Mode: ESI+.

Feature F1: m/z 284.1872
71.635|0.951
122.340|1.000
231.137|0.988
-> Best ion formula, uncertain: C12H28NO6+. What was isolated is the M+2 isotope of that ion. The spectrum may be mixed. RT 1.1 min. Collision energy 50.

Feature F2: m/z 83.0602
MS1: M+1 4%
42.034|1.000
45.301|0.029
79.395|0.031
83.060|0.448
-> Ion formula C4H7N2+; adduct and structure open. This scan alone may not settle the call. Estimated probability 0.97. RT 1.1 min. Collision energy 50.
Peak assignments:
- 83.060: C4H7N2+ precursor
- 42.034: C2H4N+

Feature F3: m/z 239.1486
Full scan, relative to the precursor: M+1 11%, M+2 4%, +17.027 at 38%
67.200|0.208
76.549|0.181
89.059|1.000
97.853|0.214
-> [M+H]+ of C10H22O6; best candidate, uncertain: pentaethylene glycol, OCCOCCOCCOCCOCCO. This scan alone may not settle the call. Estimated probability 0.56. RT 1.1 min. Collision energy 50.
Ranked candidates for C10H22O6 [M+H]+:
- pentaethylene glycol, OCCOCCOCCOCCOCCO 0.56
- not listed 0.44
Peak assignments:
- 89.059: C4H9O2+

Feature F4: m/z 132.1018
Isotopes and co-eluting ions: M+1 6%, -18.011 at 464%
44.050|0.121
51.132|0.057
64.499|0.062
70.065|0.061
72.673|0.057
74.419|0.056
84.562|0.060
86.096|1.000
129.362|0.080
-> C6H14NO2+; most likely C6H13NO2 as [M+H]+. No structure assigned. Estimated probability 0.83. RT 1.1 min. Collision energy 50.
Ranked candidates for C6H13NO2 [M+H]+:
- Isoleucine, CCC(C)C(N)C(=O)O 0.14
- Leucine, CC(C)CC(N)C(=O)O 0.03
- not listed 0.83
Peak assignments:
- 86.096: C5H12N+
- 70.065: C4H8N+
- 44.050: C2H6N+

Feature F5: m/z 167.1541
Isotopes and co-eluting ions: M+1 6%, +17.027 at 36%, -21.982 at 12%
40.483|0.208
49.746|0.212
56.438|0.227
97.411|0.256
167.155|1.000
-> Best ion formula, uncertain: C10H19N2+. This scan alone may not settle the call. RT 1.1 min. Collision energy 50.

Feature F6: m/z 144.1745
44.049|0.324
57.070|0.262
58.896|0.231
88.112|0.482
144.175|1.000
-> C9H22N+; most likely C9H21N as [M+H]+. No structure assigned. Estimated probability 0.87. The spectrum may be mixed. RT 1.0 min. Collision energy 50.
Ranked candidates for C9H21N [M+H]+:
- N-tert-butylpentan-2-amine, CCCC(C)NC(C)(C)C 0.07
- nonan-1-amine, CCCCCCCCCN 0.04
- not listed 0.89
Peak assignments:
- 144.175: C9H22N+ precursor
- 88.112: C5H14N+
- 57.070: C4H9+
- 44.049: C2H6N+

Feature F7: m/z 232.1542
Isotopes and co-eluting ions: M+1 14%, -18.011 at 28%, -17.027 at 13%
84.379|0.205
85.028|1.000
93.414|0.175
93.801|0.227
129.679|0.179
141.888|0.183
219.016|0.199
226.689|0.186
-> Ion formula C11H22NO4+; adduct and structure open. Some main peaks are unassigned, so the spectrum may be mixed. RT 1.1 min. Collision energy 50.

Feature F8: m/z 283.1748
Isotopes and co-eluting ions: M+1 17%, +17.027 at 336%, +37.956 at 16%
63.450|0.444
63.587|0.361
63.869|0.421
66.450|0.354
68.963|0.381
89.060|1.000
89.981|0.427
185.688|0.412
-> C12H27O7+; most likely C12H26O7 as [M+H]+. No structure assigned. Some main peaks are unassigned, so the spectrum may be mixed. RT 1.1 min. Collision energy 50.

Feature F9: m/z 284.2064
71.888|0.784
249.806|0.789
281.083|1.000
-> Best ion formula, uncertain: C12H30NO6+. This scan alone may not settle the call. Some main peaks are unassigned, so the spectrum may be mixed. The spectrum may be mixed. RT 1.1 min. Collision energy 50.

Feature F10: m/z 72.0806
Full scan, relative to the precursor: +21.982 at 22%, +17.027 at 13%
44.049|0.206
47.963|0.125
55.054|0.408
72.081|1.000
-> C4H10N+; most likely C4H9N as [M+H]+. No structure assigned. Estimated probability 0.85. RT 1.0 min. Collision energy 50.
Ranked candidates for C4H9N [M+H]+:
- Pyrrolidine, C1CCNC1 0.18
- not listed 0.82
Peak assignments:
- 72.081: C4H10N+ precursor
- 55.054: C4H7+
- 44.049: C2H6N+

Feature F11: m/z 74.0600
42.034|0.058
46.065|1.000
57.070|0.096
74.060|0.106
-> C3H8NO+; most likely C3H7NO as [M+H]+. No structure assigned. Estimated probability 0.83. The spectrum may be mixed. RT 1.1 min. Collision energy 50.
Ranked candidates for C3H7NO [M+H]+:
- Dimethylformamide, CN(C)C=O 0.38
- N-Methylacetamide, CNC(C)=O 0.09
- 2-methyloxiran-2-amine, CC1(N)CO1 0.07
- not listed 0.46
Peak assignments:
- 74.060: C3H8NO+ precursor
- 46.065: C2H8N+
- 42.034: C2H4N+

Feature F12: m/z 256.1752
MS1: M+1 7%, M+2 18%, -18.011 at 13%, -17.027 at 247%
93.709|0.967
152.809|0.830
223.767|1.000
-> Ion formula C10H26NO6+; adduct and structure open. This ion alone may not settle the call. Some main peaks are unassigned, so the spectrum may be mixed. RT 1.0 min. Collision energy 50.

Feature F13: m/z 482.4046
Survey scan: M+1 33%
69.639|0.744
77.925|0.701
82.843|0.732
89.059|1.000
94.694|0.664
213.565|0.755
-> Ion formula C25H56NO7+; adduct and structure open. This scan alone may not settle the call. Some main peaks are unassigned, so the spectrum may be mixed. RT 1.1 min. Collision energy 50.

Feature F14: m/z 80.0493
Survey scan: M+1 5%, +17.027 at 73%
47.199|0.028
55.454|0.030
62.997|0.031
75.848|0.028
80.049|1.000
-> Best ion formula, uncertain: C5H6N+. This scan alone may not settle the call. RT 1.1 min. Collision energy 50.

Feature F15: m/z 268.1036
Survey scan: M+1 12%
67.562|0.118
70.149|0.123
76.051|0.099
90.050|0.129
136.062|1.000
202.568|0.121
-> Ion formula C10H14N5O4+; adduct and structure open. Estimated probability 0.96. RT 1.0 min. Collision energy 50.
Ranked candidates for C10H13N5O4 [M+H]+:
- 2-(hydroxymethyl)-5-(2-imino-1H-purin-9-yl)oxolane-3,4-diol, N=c1nc2c(c[nH]1)ncn2C1OC(CO)C(O)C1O 0.16
- Adenosine, Nc1ncnc2c1ncn2C1OC(CO)C(O)C1O 0.05
- 2-(6-aminopurin-9-yl)oxane-3,4,5-triol, Nc1ncnc2c1ncn2C1OCC(O)C(O)C1O 0.04
- not listed 0.75
Peak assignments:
- 136.062: C5H6N5+

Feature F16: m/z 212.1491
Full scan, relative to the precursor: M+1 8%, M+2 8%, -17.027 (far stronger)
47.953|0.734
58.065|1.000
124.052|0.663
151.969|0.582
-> Best ion formula, uncertain: C8H22NO5+. RT 1.1 min. Collision energy 50.

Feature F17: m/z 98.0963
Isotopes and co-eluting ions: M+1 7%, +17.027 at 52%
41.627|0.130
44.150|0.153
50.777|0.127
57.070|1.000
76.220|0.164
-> Ion formula C6H12N+; adduct and structure open. This scan alone may not settle the call. Estimated probability 0.97. RT 1.1 min. Collision energy 50.
Peak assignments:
- 57.070: C4H9+

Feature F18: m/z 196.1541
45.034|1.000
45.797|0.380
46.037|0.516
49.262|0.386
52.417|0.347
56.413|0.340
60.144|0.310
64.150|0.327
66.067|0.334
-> Best ion formula, uncertain: C8H22NO4+. Some main peaks are unassigned, so the spectrum may be mixed. The spectrum may be mixed. RT 1.1 min. Collision energy 50.

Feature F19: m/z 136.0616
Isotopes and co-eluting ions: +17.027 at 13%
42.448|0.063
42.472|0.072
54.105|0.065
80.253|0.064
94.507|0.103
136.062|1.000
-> Ion formula C5H6N5+; adduct and structure open. This scan alone may not settle the call. RT 1.1 min. Collision energy 50.

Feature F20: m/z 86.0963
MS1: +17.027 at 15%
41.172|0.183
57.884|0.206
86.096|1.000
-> Ion formula C5H12N+; adduct and structure open. This scan alone may not settle the call. RT 1.1 min. Collision energy 50.

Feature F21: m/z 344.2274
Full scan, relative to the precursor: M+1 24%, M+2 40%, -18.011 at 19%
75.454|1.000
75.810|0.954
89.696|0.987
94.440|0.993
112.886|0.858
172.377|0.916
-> Best ion formula, uncertain: C14H34NO8+. This scan alone may not settle the call. Some main peaks are unassigned, so the spectrum may be mixed. RT 1.1 min. Collision energy 50.

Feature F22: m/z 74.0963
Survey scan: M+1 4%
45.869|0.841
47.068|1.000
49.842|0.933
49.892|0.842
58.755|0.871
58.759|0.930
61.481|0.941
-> Ion formula C4H12N+; adduct and structure open. This scan alone may not settle the call. Some main peaks are unassigned, so the spectrum may be mixed. RT 1.1 min. Collision energy 50.

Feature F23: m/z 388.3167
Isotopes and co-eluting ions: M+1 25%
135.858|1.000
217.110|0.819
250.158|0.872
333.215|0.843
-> Best ion formula, uncertain: C20H42N3O4+. This ion alone may not settle the call. Some main peaks are unassigned, so the spectrum may be mixed. RT 1.1 min. Collision energy 50.

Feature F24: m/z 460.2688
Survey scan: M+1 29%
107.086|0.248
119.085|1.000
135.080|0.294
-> Ion formula C26H38NO6+; adduct and structure open. This scan alone may not settle the call. Estimated probability 0.94. RT 1.1 min. Collision energy 50.
Peak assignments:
- 135.080: C9H11O+
- 119.085: C9H11+
- 107.086: C8H11+

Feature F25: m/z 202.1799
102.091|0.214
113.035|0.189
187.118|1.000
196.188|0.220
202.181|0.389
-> Best ion formula, uncertain: C11H24NO2+. Some main peaks are unassigned, so the spectrum may be mixed. The spectrum may be mixed. RT 1.1 min. Collision energy 50.

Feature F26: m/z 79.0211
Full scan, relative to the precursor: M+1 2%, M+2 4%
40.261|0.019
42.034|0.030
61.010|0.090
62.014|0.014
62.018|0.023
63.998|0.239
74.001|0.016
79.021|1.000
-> [M+H]+ of C2H6OS, probably Dimethyl sulfoxide, C[S+](C)[O-]. Estimated probability 0.89. RT 1.1 min. Collision energy 50.
Ranked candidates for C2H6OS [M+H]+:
- Dimethyl sulfoxide, C[S+](C)[O-] 0.89
- not listed 0.11
Peak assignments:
- 79.021: C2H7OS+ precursor
- 61.010: C2H5S+

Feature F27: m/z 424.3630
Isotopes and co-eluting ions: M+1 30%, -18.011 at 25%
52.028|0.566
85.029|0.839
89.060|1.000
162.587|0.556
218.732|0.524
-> [M+NH4]+ of C22H46O6; probably Laureth-5, CCCCCCCCCCCCOCCOCCOCCOCCOCCO or a near isomer. This scan alone may not settle the call. Estimated probability 0.77. RT 1.1 min. Collision energy 50.
Ranked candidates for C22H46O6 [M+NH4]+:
- Laureth-5, CCCCCCCCCCCCOCCOCCOCCOCCOCCO 0.30
- not listed 0.70
Peak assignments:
- 85.029: C4H5O2+

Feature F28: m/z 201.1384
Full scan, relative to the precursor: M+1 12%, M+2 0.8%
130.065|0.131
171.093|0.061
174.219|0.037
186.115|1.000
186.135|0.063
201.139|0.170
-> C13H17N2+; most likely C13H16N2 as [M+H]+. No structure assigned. Estimated probability 0.89. RT 1.1 min. Collision energy 50.
Peak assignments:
- 201.139: C13H17N2+ precursor
- 186.115: C12H14N2+•
- 130.065: C9H8N+

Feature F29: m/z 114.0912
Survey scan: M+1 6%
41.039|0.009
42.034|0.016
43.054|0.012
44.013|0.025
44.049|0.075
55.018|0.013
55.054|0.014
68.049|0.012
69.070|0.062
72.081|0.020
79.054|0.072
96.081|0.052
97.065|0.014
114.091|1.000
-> [M+H]+ of C6H11NO, probably Caprolactam, OC1=NCCCCC1. Estimated probability 0.81. RT 1.1 min. Collision energy 50.
Ranked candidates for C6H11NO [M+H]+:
- Caprolactam, OC1=NCCCCC1 0.81
- Cyclohexanone oxime, ON=C1CCCCC1 0.09
- not listed 0.10
Peak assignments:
- 114.091: C6H12NO+ precursor
- 97.065: C6H9O+
- 96.081: C6H10N+
- 79.054: C6H7+
- 72.081: C4H10N+
- 69.070: C5H9+
- 68.049: C4H6N+
- 55.054: C4H7+
- 55.018: C3H3O+
- 44.049: C2H6N+
- 44.013: CH2NO+
- 43.054: C3H7+
- 42.034: C2H4N+
- 41.039: C3H5+

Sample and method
Source: Homo sapiens (uninfected)
Mass spectrometer: Thermo Orbitrap Exploris 240
Sample metadata: material: red blood cells; health: uninfected; treatment: vehicle (DMSO); time: 8 h; chromatography: HILIC; Atlantis Premier BEH Z-HILIC (100 x 2.1mm, 1.7um)
Data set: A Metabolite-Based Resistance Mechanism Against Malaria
